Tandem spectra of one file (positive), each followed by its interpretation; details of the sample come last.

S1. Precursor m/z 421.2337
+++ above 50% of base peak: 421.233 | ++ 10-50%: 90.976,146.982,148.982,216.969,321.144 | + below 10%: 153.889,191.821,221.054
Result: The ion is C18H39NaO7P+. Retention time: 10.1 min.

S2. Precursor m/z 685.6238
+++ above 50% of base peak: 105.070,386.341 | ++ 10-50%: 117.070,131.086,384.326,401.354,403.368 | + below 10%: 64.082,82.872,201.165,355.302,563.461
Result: Likely formula C44H80N2O3 ([M+H]+, ion C44H81N2O3+). Estimated probability 0.83. Retention time: 10.0 min.
Possible structures for C44H80N2O3 [M+H]+ (probability): 0.30 CCCCCCCCCCCCCCCCCC(=O)NCc1cccc(CNC(=O)CCCCCCCCCCC(O)CCCCCC)c1; 0.70 none of these
Annotated peaks: 105.070 C8H9+; 117.070 C9H9+; 131.086 C10H11+; 201.165 C15H21+; 355.302 C25H39O+; 384.326 C26H42NO+; 386.341 C26H44NO+; 401.354 C26H45N2O+; 403.368 C26H47N2O+

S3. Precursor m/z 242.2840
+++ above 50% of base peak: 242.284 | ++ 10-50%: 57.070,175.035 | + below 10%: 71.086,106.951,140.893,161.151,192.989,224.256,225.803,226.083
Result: The ion is C16H36N+. Retention time: 10.0 min.

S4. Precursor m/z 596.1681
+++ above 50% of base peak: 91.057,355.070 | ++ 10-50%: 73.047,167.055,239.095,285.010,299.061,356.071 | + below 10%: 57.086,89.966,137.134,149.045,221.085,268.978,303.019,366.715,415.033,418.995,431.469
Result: Likely siloxane background ion. Estimated probability 0.95. Retention time: 10.0 min.

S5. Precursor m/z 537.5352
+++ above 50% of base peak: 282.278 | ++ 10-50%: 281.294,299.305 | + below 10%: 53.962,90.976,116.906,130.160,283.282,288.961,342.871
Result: Tentatively N-[2-(hexadecanoylamino)ethyl]hexadecanamide, CCCCCCCCCCCCCCCC(=O)NCCNC(=O)CCCCCCCCCCCCCCC or a related isomer (C34H68N2O2, [M+H]+). Class: Fatty Acyls. Estimated probability 0.50. Retention time: 10.1 min.
Possible structures for C34H68N2O2 [M+H]+ (probability): 0.39 N-[2-(hexadecanoylamino)ethyl]hexadecanamide, CCCCCCCCCCCCCCCC(=O)NCCNC(=O)CCCCCCCCCCCCCCC; 0.61 none of these
Annotated peaks: 130.160 C8H20N+; 281.294 C18H37N2+; 282.278 C18H36NO+; 299.305 C18H39N2O+

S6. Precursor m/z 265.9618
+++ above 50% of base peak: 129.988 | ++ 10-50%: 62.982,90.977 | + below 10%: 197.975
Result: Likely inorganic or metal-containing ion. Estimated probability 0.80. Retention time: 9.8 min.

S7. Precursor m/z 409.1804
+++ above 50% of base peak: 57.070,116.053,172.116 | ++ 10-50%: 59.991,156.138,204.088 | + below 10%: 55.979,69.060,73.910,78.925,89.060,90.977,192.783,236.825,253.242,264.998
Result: Unknown. Retention time: 10.2 min.

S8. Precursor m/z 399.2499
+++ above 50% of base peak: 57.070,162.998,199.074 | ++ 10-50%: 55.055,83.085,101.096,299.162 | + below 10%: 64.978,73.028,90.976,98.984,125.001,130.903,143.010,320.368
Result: Likely Tri(butoxyethyl)phosphate, CCCCOCCOP(=O)(OCCOCCCC)OCCOCCCC (C18H39O7P, [M+H]+). Estimated probability 0.78. Retention time: 9.9 min.
Possible structures for C18H39O7P [M+H]+ (probability): 0.78 Tri(butoxyethyl)phosphate, CCCCOCCOP(=O)(OCCOCCCC)OCCOCCCC; 0.22 none of these
Annotated peaks: 55.055 C4H7+; 57.070 C4H9+; 73.028 C3H5O2+; 83.085 C6H11+; 98.984 H4O4P+; 101.096 C6H13O+; 125.001 C2H6O4P+; 143.010 C2H8O5P+; 299.162 C12H28O6P+

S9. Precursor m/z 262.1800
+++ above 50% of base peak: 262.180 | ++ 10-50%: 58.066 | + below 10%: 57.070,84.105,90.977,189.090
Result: Best ion formula, uncertain: C16H24NO2+. Estimated probability 0.63. Retention time: 10.0 min.
Annotated peaks: 57.070 C4H9+; 58.066 C3H8N+; 189.090 C12H13O2+ (loss of C4H11N); 262.180 C16H24NO2+ (precursor)

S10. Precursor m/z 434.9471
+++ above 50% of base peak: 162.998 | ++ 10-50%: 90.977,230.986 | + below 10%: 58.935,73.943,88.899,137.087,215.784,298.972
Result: Likely inorganic or metal-containing ion. Estimated probability 0.80. Retention time: 9.7 min.

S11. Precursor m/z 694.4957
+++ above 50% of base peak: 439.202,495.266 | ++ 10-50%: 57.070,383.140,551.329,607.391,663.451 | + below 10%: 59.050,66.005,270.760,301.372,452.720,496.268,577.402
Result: Losses from the precursor: CH5N to 663.451. Retention time: 10.2 min.

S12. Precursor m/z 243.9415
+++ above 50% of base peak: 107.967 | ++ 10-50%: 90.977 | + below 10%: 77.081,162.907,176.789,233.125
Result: Likely inorganic or metal-containing ion. Estimated probability 0.80. Retention time: 9.8 min.

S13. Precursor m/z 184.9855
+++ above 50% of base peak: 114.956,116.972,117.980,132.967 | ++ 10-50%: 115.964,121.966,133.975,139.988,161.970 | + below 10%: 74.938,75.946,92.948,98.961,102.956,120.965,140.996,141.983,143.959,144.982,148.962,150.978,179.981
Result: Likely inorganic or metal-containing ion. Estimated probability 0.80. Retention time: 9.8 min.

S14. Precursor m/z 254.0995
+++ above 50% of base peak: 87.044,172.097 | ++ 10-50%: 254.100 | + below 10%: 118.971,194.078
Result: [M+Na]+ of C10H17NO5; best candidate, uncertain: 2-[acetyl(2-acetyloxyethyl)amino]ethyl acetate, CC(=O)OCCN(CCOC(C)=O)C(C)=O. Class: Carboxylic acids and derivatives. Estimated probability 0.65. Retention time: 10.1 min.
Possible structures for C10H17NO5 [M+Na]+ (probability): 0.65 2-[acetyl(2-acetyloxyethyl)amino]ethyl acetate, CC(=O)OCCN(CCOC(C)=O)C(C)=O; 0.35 none of these
Annotated peaks: 87.044 C4H7O2+; 172.097 C8H14NO3+ (loss of C2H3NaO2); 194.078 C8H13NNaO3+ (loss of C2H4O2); 254.100 C10H17NNaO5+ (precursor)

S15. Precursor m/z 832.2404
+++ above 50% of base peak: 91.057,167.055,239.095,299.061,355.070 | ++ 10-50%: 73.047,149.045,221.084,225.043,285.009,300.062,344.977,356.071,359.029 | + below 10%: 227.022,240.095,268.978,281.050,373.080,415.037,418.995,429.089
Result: Likely siloxane background ion. Estimated probability 0.95. Retention time: 10.0 min.

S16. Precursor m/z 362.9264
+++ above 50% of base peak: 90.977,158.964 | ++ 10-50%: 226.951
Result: Reads as salt cluster ion (C5H5O10Na6+). Estimated probability 0.94. Retention time: 10.1 min.

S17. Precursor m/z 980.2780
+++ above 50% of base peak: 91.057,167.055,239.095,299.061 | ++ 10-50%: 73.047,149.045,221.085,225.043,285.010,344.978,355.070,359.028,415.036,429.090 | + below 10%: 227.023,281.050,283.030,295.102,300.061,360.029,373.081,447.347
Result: Likely siloxane background ion. Estimated probability 0.95. Retention time: 10.1 min.

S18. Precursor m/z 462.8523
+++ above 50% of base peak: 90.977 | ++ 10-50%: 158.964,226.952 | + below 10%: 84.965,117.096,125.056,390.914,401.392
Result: Reads as salt cluster ion (C4H8O10Cl2Na6K+). Estimated probability 0.87. Retention time: 9.9 min.

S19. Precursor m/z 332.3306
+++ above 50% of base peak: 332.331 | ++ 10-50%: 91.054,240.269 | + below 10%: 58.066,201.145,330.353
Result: [M]+ of C23H42N; probably Benzyl-dimethyl-tetradecylammonium, CCCCCCCCCCCCCC[N+](C)(C)Cc1ccccc1 or a near isomer. Estimated probability 0.75. Retention time: 10.1 min.
Possible structures for C23H42N [M]+ (probability): 0.75 Benzyl-dimethyl-tetradecylammonium, CCCCCCCCCCCCCC[N+](C)(C)Cc1ccccc1; 0.25 none of these
Annotated peaks: 58.066 C3H8N+; 91.054 C7H7+; 240.269 C16H34N+ (loss of C7H8); 332.331 C23H42N+ (precursor)

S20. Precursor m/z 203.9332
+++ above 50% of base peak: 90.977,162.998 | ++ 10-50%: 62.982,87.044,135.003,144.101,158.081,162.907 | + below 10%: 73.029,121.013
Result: No annotation. Retention time: 10.0 min.

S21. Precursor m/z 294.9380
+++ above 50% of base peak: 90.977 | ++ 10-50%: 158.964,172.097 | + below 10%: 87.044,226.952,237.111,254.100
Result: Likely inorganic or metal-containing ion. Estimated probability 0.80. Retention time: 10.2 min.

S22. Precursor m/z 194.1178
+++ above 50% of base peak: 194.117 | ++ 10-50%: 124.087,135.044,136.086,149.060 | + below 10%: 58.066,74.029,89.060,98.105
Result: Likely formula C11H15NO2 ([M+H]+, ion C11H16NO2+). Estimated probability 0.83. Retention time: 10.2 min.
Possible structures for C11H15NO2 [M+H]+ (probability): 0.11 1,3-Benzodioxolylbutanamine, CCC(N)Cc1ccc2c(c1)OCO2; 0.05 CC(N)CCc1ccc2cc1OCO2; 0.04 CC(N)C(C)c1ccc2cc1OCO2; 0.80 none of these
Annotated peaks: 58.066 C3H8N+; 135.044 C8H7O2+ (loss of C3H9N); 149.060 C9H9O2+ (loss of C2H7N); 194.117 C11H16NO2+ (precursor)

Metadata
Mass spectrometer: Q Exactive
Study design: Commercial baby formula products were profiled by untargeted LC-MS/MS as part of a food metabolomics project. The design is a small set of different formula products plus a solvent blank, without replicates.
Method: C18 RP-UHPLC, positive mode, Q Exactive
Run type: blank
Dataset: FOOD Project - Baby Formula
